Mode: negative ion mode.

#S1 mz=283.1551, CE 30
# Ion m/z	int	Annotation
59.0138	100	C2H3O2-
201.0258	81
238.7884	28
99.0454	20	C5H7O2-
What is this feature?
Best ion formula, uncertain: C15H23O5-. The spectrum may be mixed. Retention 0.8 min.

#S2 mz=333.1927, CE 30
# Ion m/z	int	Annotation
59.0138	100	C2H3O2-
333.1925	45	precursor
89.0244	33	C3H5O3-
87.0093	26	C3H3O3-
50.0269	18
247.2131	15
242.8365	15
120.8622	13
What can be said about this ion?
Best ion formula, uncertain: C16H29O7-. The spectrum may be mixed. Retention 0.8 min.

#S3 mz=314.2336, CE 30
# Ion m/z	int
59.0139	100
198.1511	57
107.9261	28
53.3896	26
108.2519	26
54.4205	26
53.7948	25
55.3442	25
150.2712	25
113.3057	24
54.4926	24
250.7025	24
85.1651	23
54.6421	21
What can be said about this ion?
Best ion formula, uncertain: C17H32NO4-. Some main peaks are unassigned, so the spectrum may be mixed. The spectrum may be mixed. Retention 0.8 min.

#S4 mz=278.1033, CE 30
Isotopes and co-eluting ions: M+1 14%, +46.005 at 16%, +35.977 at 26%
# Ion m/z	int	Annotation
59.0139	100	C2H3O2-
60.4634	32
95.0502	31	C6H7O-
What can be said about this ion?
[M-H]- of C14H17NO5; best candidate, uncertain: iglu#1, OCC1OC(n2ccc3ccccc32)C(O)C(O)C1O. This ion alone may not settle the call. Retention 0.8 min.

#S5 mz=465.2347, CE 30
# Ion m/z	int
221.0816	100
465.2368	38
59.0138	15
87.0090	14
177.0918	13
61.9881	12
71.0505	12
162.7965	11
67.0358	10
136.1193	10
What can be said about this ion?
Tentative formulas, best first: C22H33N4O7-, score 0.28. The spectrum may be mixed. Retention 0.8 min.

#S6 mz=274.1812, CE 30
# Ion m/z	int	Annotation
274.1806	100	precursor
59.0137	19	C2H3O2-
253.7930	4
95.0311	4
69.9790	4
59.8979	4
Which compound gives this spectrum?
Best ion formula, uncertain: C17H24NO2-. This scan alone may not settle the call. The spectrum may be mixed. Retention 0.8 min.

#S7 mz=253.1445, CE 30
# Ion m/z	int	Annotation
209.1552	100	C13H21O2-
171.1027	26	C9H15O3-
253.1438	20	precursor
191.1455	12
63.0649	10
86.9825	10
Annotation?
Likely formula C14H22O4 ([M-H]-, ion C14H21O4-). The spectrum may be mixed. Retention 0.8 min.
Ranked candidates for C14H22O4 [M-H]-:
- C=C1C(=O)OC(CCCCCCCC)C1C(=O)O: 0.26
- 2,4,7,9-tetramethyldeca-2,8-dienedioic acid, CC(=CC(C)CCC(C)C=C(C)C(=O)O)C(=O)O: 0.05
- none of these: 0.69

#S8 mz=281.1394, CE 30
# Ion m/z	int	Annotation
281.1418	100	precursor
59.0138	96	C2H3O2-
226.0115	61
Annotation?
Best ion formula, uncertain: C15H21O5-. This ion alone may not settle the call. The spectrum may be mixed. Retention 0.8 min.

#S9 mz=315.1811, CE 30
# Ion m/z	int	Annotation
59.0137	100	C2H3O2-
297.2418	14
206.7127	11
124.3664	11
What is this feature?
Best ion formula, uncertain: C16H27O6-. The spectrum may be mixed. Retention 0.8 min.

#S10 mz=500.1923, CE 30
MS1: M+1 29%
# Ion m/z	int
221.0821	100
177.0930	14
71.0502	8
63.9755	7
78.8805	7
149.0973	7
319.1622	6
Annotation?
No confident match or formula. Retention 0.8 min.

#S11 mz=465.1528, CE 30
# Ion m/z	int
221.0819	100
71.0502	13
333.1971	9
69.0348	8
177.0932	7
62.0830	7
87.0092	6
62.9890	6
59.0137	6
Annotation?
Unassigned. The spectrum may be mixed. Retention 0.8 min.

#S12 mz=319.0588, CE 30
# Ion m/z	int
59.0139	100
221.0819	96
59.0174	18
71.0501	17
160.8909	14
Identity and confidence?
Mass differences fit H3PO4 to 221.0819. Tentative formulas, best first: C12H16O8P-, score 0.39. The spectrum may be mixed. Retention 0.8 min.

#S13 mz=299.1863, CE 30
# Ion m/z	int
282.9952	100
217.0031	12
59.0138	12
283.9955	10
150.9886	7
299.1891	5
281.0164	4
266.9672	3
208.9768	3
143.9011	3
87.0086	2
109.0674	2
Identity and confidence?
Best ion formula, uncertain: C16H27O5-. This scan alone may not settle the call. The spectrum may be mixed. Retention 0.8 min.

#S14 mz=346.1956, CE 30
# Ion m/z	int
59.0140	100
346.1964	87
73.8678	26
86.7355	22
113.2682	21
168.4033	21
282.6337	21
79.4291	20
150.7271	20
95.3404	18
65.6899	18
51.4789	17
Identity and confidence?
Best ion formula, uncertain: C17H29O7-. What was isolated is the M+1 isotope of that ion. The spectrum may be mixed. Retention 0.8 min.

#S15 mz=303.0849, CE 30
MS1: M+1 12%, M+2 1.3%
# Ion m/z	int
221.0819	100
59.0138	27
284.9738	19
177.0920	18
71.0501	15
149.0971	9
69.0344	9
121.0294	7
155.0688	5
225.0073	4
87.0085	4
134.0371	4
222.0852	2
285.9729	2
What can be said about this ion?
Unassigned. Retention 0.8 min.

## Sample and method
Organism or sample type: Caenorhabditis elegans
Instrument: Thermo Orbitrap ID-X Tribrid
This injection: genotype: osm-8(dr170) mutant; medium: NGM plates with OP50, 51 mM NaCl; time: day 1 adult; material: whole worms (day 1 adults); method: negative mode lipidomics, C18; sample source: C.Elegans tissue
Project: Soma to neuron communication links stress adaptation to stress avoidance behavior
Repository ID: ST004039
